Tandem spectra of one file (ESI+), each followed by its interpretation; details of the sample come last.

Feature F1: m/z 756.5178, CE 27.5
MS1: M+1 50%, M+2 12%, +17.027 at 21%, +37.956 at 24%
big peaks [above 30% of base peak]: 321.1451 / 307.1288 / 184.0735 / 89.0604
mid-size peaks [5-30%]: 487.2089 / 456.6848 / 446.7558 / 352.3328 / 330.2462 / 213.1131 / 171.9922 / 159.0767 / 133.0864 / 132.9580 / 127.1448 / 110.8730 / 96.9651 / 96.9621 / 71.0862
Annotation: Fragments with one fitting formula: 159.0767 C6H11N2O3+, 133.0864 C6H13O3+, 89.0604 C4H9O2+, 71.0862 C5H11+. Elutes at 275 s.

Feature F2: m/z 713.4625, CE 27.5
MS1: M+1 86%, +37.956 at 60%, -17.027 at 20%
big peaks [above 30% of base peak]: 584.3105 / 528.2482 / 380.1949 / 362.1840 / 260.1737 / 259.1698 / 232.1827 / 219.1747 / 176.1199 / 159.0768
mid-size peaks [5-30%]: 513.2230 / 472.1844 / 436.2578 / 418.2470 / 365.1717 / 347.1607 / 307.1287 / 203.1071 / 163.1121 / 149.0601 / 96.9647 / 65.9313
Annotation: Fragments with one fitting formula: 163.1121 C11H15O+, 159.0768 C6H11N2O3+. Elutes at 282 s.

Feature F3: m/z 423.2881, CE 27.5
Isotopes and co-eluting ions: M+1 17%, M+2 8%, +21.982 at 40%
big peaks [above 30% of base peak]: 199.0370 [C5H12O6P+] / 98.9848 [H4O4P+] / 83.0499 [C5H7O+]
mid-size peaks [5-30%]: 259.0945 / 159.0421 [C3H12O5P+] / 151.0158 [C4H8O4P+] / 96.9652 / 90.9773 / 71.0500 [C4H7O+]
small peaks [below 5%]: 392.9912 / 365.1058 / 164.9204 / 163.0159 / 158.9646 / 150.0273 / 149.0237 / 101.0603 [C5H9O2+] / 96.9618 / 89.0604 / 82.9457 / 71.0863 / 57.0708
Annotation: Tentative composition C21H44O6P+. Confidence 0.52. Elutes at 280 s.

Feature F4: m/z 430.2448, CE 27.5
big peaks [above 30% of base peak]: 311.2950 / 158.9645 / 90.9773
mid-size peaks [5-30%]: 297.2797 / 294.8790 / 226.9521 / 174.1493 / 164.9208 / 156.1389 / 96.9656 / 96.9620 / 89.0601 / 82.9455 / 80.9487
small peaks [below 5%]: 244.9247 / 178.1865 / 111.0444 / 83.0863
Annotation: Fragments with one fitting formula: 174.1493 C9H20NO2+, 156.1389 C9H18NO+, 89.0601 C4H9O2+. Elutes at 278 s.

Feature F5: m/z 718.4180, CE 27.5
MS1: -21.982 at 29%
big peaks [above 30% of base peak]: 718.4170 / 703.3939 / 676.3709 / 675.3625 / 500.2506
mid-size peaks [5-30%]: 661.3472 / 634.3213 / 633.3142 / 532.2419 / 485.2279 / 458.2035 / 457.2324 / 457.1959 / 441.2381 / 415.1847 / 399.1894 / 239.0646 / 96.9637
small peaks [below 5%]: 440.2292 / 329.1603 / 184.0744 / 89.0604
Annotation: Mass differences fit C3H6 to 676.3709. Fragments with one fitting formula: 89.0604 C4H9O2+. Elutes at 279 s.

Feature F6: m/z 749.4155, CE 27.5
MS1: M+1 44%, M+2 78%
big peaks [above 30% of base peak]: 749.4149 [C41H62KN2O8+ (precursor)]
mid-size peaks [5-30%]: 260.1729 / 259.1699 [C17H23O2+] / 105.0705 [C8H9+] / 96.9635 / 89.0605
small peaks [below 5%]: 577.4073 [C39H56KN+•] / 430.0913 [C19H21KNO8+] / 306.7726 / 261.1767 / 208.0215 / 133.0865 / 80.9764 / 73.0655 [C4H9O+]
Annotation: Ion C41H62KN2O8+, likely [M+K]+ of C41H62N2O8; structure open. Another ion of the same compound would help confirm this. Confidence 0.72. Elutes at 274 s.

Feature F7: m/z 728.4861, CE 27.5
big peaks [above 30% of base peak]: 487.2088 [C25H31N2O8+] / 321.1451 [C16H21N2O5+] / 307.1294 [C15H19N2O5+] / 159.0768 [C6H11N2O3+]
mid-size peaks [5-30%]: 469.1983 / 363.1917 [C19H27N2O5+] / 339.1558 [C16H23N2O6+] / 325.1399 [C15H21N2O6+] / 141.0661 [C6H9N2O2+] / 135.1172 [C10H15+] / 133.0863 / 107.0861 [C8H11+] / 89.0604
small peaks [below 5%]: 377.2079 / 219.1386 / 191.1797 [C14H23+] / 177.1124 / 149.1328 / 121.1016 [C9H13+] / 121.0647 [C8H9O+] / 96.9648 / 83.0863
Annotation: Ion C41H66N3O8+, likely [M+NH4]+ of C41H62N2O8; structure open. Confidence 0.78. The spectrum may be mixed. Elutes at 273 s.
Structure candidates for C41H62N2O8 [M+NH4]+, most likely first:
CC(C)(C)c1cc(CCCC(=O)OCCNC(=O)C(=O)NCCOC(=O)CCc2cc(C(C)(C)C)c(O)c(C(C)(C)C)c2)cc(C(C)(C)C)c1O (in silico), p=6%
COc1c(C(C)(C)C)cc(CCC(=O)OCCNC(=O)C(=O)NCCOC(=O)CCc2cc(C(C)(C)C)c(O)c(C(C)(C)C)c2)cc1C(C)(C)C (in silico), p=3%
CC(C)(C)c1cc(CCC(=O)OCCNC(=O)CC(=O)NCCOC(=O)CCc2cc(C(C)(C)C)c(O)c(C(C)(C)C)c2)cc(C(C)(C)C)c1O, p=3%
none of these, p=88%

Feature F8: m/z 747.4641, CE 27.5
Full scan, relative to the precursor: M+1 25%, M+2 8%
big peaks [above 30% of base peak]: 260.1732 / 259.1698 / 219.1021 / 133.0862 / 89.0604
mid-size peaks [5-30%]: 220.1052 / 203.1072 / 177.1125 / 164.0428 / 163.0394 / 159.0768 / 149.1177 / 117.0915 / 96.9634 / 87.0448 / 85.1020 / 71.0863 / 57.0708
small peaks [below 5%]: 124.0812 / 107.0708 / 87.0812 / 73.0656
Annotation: Tentative formulas, best first: C37H67N2O13+ (score 0.12, explains 76%). Fragments with one fitting formula: 159.0768 C6H11N2O3+, 149.1177 C7H17O3+, 133.0862 C6H13O3+, 117.0915 C6H13O2+, 89.0604 C4H9O2+, 87.0448 C4H7O2+, 85.1020 C6H13+. Elutes at 280 s.

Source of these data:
Source: Homo sapiens
Mass spectrometer: Thermo Q Exactive Orbitrap
Study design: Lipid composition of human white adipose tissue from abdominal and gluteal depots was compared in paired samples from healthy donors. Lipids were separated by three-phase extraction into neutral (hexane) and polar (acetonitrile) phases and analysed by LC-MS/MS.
Sample: material: adipose tissue; clinical group: healthy; extract: acetonitrile phase (polar lipids); chromatography: Reversed phase; Thermo Accucore C18 (150 x 2.1mm,2.6um); sample source: Abdominal WAT
Project: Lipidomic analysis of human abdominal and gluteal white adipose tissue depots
